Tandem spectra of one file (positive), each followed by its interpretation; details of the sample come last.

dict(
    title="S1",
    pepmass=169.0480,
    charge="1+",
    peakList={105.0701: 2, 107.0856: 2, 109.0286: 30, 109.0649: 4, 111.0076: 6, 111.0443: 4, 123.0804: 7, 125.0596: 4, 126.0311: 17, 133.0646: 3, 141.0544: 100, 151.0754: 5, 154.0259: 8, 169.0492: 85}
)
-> Fragments with one fitting formula: 111.0076 C5H3O3+, 109.0286 C6H5O2+. No formula scored well. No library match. tR 0.6 min.

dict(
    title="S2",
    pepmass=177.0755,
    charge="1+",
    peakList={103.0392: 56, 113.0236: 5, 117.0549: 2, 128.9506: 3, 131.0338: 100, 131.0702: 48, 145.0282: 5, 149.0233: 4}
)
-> Fragments with one fitting formula: 103.0392 C4H7O3+. No formula scored well. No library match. tR 0.6 min.

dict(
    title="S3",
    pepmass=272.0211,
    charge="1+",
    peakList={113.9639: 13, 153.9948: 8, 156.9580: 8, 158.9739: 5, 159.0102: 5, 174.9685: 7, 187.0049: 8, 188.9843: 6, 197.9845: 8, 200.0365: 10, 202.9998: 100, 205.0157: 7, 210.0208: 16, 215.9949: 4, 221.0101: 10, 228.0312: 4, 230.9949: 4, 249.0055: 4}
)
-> No formula scored well. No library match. tR 0.6 min.

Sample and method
The study covers: Homo sapiens, Felis catus
Mass spectrometer: qExactive
Sample: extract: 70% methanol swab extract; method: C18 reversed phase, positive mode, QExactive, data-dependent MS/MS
Project: Fermentation Festival Samples GNPS
